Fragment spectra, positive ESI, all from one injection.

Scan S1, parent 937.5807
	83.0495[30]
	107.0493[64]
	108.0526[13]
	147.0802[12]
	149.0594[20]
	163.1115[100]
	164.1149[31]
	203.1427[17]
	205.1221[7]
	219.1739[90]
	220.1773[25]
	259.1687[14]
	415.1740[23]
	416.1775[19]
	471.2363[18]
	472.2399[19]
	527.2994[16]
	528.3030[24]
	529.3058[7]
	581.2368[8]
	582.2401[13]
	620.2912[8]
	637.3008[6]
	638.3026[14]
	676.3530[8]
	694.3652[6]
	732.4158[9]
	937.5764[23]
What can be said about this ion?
Fragments with one fitting formula: 107.0493 C7H7O+, 83.0495 C5H7O+. Formula: undetermined. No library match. tR 223 s.

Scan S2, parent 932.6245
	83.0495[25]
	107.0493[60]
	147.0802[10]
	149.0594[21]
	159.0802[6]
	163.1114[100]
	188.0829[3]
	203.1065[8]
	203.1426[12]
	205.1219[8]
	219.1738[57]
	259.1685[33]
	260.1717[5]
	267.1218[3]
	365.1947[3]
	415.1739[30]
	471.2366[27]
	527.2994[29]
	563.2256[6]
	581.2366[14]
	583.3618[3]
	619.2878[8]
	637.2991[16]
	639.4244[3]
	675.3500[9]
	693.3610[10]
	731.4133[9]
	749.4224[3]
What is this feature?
Fragments with one fitting formula: 107.0493 C7H7O+, 83.0495 C5H7O+. Formula: undetermined. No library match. tR 223 s.

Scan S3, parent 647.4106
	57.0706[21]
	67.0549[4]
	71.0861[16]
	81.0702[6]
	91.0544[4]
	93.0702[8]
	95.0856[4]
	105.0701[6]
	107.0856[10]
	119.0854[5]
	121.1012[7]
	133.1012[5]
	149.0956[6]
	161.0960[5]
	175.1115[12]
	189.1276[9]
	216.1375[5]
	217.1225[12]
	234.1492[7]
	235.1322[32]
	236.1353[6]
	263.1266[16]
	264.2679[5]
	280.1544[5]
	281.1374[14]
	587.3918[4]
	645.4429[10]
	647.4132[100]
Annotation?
Precursor loses C2H4O2 to 587.3918. Fragments with one fitting formula: 133.1012 C10H13+, 121.1012 C9H13+, 119.0854 C9H11+, 107.0856 C8H11+, 105.0701 C8H9+, 95.0856 C7H11+, 93.0702 C7H9+, 91.0544 C7H7+, 81.0702 C6H9+, 71.0861 C5H11+, 67.0549 C5H7+, 57.0706 C4H9+. Tentative formulas, best first: C32H59N2O11+ (91% of fragment height). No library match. tR 222 s.

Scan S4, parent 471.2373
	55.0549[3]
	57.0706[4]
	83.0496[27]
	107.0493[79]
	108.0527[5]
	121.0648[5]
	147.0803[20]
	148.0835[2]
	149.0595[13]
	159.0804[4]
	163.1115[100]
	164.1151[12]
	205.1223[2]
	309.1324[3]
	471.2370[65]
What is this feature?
Ion C27H35O7+, likely [M+H]+ of C27H34O7; structure open. Estimated probability 0.72. tR 225 s.
Structure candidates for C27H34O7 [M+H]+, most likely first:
- CC(C)(C)c1cc(CCC(=O)OCC2(COC(=O)CCc3ccc(O)cc3)COC2)ccc1O (in silico) 17%
- something else 83%
Peaks:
- 471.2370 C27H35O7+ precursor
- 163.1115 C11H15O+
- 159.0804 C11H11O+
- 149.0595 C9H9O2+
- 147.0803 C10H11O+
- 121.0648 C8H9O+
- 107.0493 C7H7O+
- 83.0496 C5H7O+
- 57.0706 C4H9+

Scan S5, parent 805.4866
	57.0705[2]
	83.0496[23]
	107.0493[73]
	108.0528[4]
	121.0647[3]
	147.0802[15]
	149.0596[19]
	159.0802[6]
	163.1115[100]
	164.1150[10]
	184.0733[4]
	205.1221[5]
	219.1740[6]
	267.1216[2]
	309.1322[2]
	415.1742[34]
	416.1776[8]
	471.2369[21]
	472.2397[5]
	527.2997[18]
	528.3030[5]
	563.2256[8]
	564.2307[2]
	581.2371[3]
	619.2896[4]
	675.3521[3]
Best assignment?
Fragments with one fitting formula: 107.0493 C7H7O+, 83.0496 C5H7O+. Formula: undetermined. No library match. tR 224 s.

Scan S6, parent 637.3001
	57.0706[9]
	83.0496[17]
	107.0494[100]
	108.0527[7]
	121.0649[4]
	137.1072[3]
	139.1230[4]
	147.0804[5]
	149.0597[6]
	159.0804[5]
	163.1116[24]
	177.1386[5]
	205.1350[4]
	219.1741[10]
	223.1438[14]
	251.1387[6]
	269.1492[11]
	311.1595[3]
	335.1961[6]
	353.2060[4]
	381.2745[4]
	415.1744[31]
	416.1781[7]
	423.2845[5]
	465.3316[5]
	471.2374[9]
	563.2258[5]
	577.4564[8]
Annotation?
Fragments with one fitting formula: 107.0494 C7H7O+, 83.0496 C5H7O+, 57.0706 C4H9+. Formula: undetermined. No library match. tR 225 s.

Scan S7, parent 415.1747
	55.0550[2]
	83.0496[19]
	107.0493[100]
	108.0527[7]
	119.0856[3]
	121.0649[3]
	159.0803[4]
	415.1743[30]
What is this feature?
Fragments with one fitting formula: 107.0493 C7H7O+, 83.0496 C5H7O+. Formula: undetermined. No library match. tR 226 s.

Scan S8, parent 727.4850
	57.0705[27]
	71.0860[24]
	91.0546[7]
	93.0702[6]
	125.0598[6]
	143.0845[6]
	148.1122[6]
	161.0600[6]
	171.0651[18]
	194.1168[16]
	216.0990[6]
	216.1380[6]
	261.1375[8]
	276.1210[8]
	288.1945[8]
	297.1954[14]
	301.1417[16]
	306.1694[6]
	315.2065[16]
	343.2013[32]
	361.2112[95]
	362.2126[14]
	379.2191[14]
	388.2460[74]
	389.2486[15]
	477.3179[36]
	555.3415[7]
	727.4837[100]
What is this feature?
Fragments with one fitting formula: 148.1122 C10H14N+, 93.0702 C7H9+, 91.0546 C7H7+, 71.0860 C5H11+, 57.0705 C4H9+. Formula: undetermined. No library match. tR 223 s.

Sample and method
Instrument: Q Exactive Plus
Run type: blank
Method: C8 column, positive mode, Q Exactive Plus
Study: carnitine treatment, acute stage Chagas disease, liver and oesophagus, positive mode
